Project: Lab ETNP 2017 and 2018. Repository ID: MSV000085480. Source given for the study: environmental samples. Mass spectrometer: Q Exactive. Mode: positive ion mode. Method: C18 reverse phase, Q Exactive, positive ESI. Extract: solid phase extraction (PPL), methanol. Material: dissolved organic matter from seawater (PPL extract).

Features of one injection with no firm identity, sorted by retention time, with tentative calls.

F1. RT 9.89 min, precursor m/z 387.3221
**+++ (> 30 %)** 254.2482 [C16H32NO+]
**+ (≤ 10 %)** 369.2072	355.1920	341.2116	327.1968	309.1852	253.1226	119.0859 [C9H11+]	107.0856 [C8H11+]	105.0702 [C8H9+]
Call: Ion C21H43N2O4+, likely [M+H]+ of C21H42N2O4; structure open.
Chance of each structure for C21H42N2O4 [M+H]+: CCCCCCCCCCCCCC(=O)NCCN(CCO)CCC(=O)O: 0.08; CCCCCCCCCCCCCC(=O)NCCN(CCO)C(C)C(=O)O: 0.03; none of these: 0.89

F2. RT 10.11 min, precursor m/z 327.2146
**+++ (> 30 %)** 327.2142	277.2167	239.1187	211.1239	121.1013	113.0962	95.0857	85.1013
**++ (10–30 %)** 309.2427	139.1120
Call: Low-mass fragments fit 121.1013 C9H13+, 113.0962 C7H13O+, 95.0857 C7H11+, 85.1013 C6H13+.

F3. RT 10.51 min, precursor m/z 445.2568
**+++ (> 30 %)** 445.2561 [C24H38NaO6+ (precursor)]
**++ (10–30 %)** 255.0841 [C10H16NaO6+]
**+ (≤ 10 %)** 333.1315 [C16H22NaO6+]	301.1429	157.1014 [C12H13+]	123.0808 [C8H11O+]	119.0858 [C9H11+]	109.1016 [C8H13+]	107.0857 [C8H11+]	95.0856 [C7H11+]
Call: Ion C24H38NaO6+, likely [M+Na]+ of C24H38O6; structure open.

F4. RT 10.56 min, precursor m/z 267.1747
**+++ (> 30 %)** 267.1748 [C19H23O+ (precursor)]
**++ (10–30 %)** 235.1695	119.0857 [C9H11+]	109.1015 [C8H13+]	98.9845	95.0856 [C7H11+]
**+ (≤ 10 %)** 179.1070	133.1017 [C10H13+]	107.0856 [C8H11+]	81.0702 [C6H9+]
Call: Best ion formula, uncertain: C19H23O+.

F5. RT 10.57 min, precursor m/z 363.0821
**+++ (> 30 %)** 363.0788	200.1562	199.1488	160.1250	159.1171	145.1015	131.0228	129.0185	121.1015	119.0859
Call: Low-mass fragments fit 159.1171 C12H15+, 145.1015 C11H13+, 129.0185 C5H5O4+, 121.1015 C9H13+, 119.0859 C9H11+.

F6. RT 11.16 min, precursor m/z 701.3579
**+++ (> 30 %)** 401.2099 [C20H34O6P+]	245.0947 [C11H18O4P+]	241.0629 [C11H14O4P+]	189.0314 [C7H10O4P+]	83.0494 [C5H7O+]
**+ (≤ 10 %)** 95.9270	90.0932
Call: Best ion formula, uncertain: C35H59O10P2+.

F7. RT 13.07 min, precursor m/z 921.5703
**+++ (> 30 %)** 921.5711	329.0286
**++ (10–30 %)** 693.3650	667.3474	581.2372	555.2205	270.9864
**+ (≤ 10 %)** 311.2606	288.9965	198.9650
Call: Unknown.
